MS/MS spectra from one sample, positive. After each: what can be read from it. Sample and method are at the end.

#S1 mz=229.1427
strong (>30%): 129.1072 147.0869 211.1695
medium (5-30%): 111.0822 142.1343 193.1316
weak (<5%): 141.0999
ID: Best ion formula, uncertain: C12H21O4+. This scan alone may not settle the call. Some main peaks are unassigned, so the spectrum may be mixed. tR 5.0 min.

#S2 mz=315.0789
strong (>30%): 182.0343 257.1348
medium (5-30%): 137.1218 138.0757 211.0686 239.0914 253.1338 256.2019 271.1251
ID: Best ion formula, uncertain: C10H16N2NaO8+. This scan alone may not settle the call. Some main peaks are unassigned, so the spectrum may be mixed. tR 4.3 min.

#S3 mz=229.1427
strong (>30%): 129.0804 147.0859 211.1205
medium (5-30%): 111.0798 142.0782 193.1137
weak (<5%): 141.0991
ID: The ion is C12H21O4+. This scan alone may not settle the call. Some main peaks are unassigned, so the spectrum may be mixed. tR 4.9 min.

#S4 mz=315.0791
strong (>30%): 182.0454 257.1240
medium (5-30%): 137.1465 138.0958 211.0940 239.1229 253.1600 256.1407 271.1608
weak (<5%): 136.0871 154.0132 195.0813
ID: The ion is C10H16N2NaO8+. This scan alone may not settle the call. Some main peaks are unassigned, so the spectrum may be mixed. tR 4.5 min.

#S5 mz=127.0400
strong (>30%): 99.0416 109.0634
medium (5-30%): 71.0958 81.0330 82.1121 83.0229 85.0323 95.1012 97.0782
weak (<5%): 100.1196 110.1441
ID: Best ion formula, uncertain: C6H7O3+. Some main peaks are unassigned, so the spectrum may be mixed. tR 4.5 min.

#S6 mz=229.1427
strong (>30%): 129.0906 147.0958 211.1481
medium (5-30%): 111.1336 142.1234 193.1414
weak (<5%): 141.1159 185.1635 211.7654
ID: Best ion formula, uncertain: C12H21O4+. This scan alone may not settle the call. Some main peaks are unassigned, so the spectrum may be mixed. tR 4.9 min.

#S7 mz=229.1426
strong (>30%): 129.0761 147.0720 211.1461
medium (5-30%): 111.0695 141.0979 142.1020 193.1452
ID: Best ion formula, uncertain: C12H21O4+. This scan alone may not settle the call. Some main peaks are unassigned, so the spectrum may be mixed. tR 4.9 min.

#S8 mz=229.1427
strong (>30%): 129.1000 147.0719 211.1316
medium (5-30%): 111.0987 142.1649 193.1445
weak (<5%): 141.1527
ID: Best ion formula, uncertain: C12H21O4+. This scan alone may not settle the call. tR 5.0 min.

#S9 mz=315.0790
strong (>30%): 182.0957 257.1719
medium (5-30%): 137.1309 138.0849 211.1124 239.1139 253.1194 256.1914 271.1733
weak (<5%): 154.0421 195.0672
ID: Best ion formula, uncertain: C10H16N2NaO8+. This scan alone may not settle the call. Some main peaks are unassigned, so the spectrum may be mixed. tR 4.4 min.

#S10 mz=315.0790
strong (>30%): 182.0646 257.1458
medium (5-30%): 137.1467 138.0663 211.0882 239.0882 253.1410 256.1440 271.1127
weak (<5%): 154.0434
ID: Best ion formula, uncertain: C10H16N2NaO8+. This scan alone may not settle the call. Some main peaks are unassigned, so the spectrum may be mixed. tR 4.5 min.

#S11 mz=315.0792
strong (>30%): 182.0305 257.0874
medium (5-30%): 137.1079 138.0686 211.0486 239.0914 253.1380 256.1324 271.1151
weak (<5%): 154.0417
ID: [M+Na]+ of C10H16N2O8, probably EDTA, O=C(O)CN(CCN(CC(=O)O)CC(=O)O)CC(=O)O. This scan alone may not settle the call. Confidence 0.81. tR 4.5 min.
Chance of each structure for C10H16N2O8 [M+Na]+: EDTA, O=C(O)CN(CCN(CC(=O)O)CC(=O)O)CC(=O)O 81% | something else 19%

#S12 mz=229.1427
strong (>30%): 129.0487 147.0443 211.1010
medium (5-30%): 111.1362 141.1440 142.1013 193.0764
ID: Best ion formula, uncertain: C12H21O4+. This scan alone may not settle the call. Some main peaks are unassigned, so the spectrum may be mixed. tR 5.1 min.

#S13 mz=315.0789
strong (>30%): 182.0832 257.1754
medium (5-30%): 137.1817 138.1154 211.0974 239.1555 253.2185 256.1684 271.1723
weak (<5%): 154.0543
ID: The ion is C10H16N2NaO8+. This scan alone may not settle the call. Some main peaks are unassigned, so the spectrum may be mixed. tR 4.3 min.

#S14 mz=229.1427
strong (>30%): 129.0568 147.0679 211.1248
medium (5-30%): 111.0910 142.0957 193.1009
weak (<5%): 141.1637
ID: Best ion formula, uncertain: C12H21O4+. This scan alone may not settle the call. Some main peaks are unassigned, so the spectrum may be mixed. tR 5.0 min.

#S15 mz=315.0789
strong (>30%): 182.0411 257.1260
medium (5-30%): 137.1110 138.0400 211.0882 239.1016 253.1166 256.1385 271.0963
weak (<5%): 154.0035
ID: The ion is C10H16N2NaO8+. This scan alone may not settle the call. Some main peaks are unassigned, so the spectrum may be mixed. tR 4.5 min.

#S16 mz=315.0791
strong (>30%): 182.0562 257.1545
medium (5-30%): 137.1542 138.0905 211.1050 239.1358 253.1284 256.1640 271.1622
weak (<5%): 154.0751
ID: The ion is C10H16N2NaO8+. This scan alone may not settle the call. Some main peaks are unassigned, so the spectrum may be mixed. tR 4.3 min.

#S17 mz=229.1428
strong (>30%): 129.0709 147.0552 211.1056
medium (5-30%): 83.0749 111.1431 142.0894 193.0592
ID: Best ion formula, uncertain: C12H21O4+. This scan alone may not settle the call. Some main peaks are unassigned, so the spectrum may be mixed. tR 5.0 min.

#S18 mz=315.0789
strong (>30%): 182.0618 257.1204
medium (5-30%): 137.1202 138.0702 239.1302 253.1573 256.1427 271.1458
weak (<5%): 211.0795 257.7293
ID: Best ion formula, uncertain: C10H16N2NaO8+. This scan alone may not settle the call. Some main peaks are unassigned, so the spectrum may be mixed. tR 4.4 min.

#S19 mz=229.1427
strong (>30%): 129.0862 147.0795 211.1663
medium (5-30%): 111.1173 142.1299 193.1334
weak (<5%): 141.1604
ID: Best ion formula, uncertain: C12H21O4+. This scan alone may not settle the call. Some main peaks are unassigned, so the spectrum may be mixed. tR 5.0 min.

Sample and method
Source: Homo sapiens
Acquired on: LTQ Orbitrap Velos (Thermo Scientific)
Material: maternal plasma
Data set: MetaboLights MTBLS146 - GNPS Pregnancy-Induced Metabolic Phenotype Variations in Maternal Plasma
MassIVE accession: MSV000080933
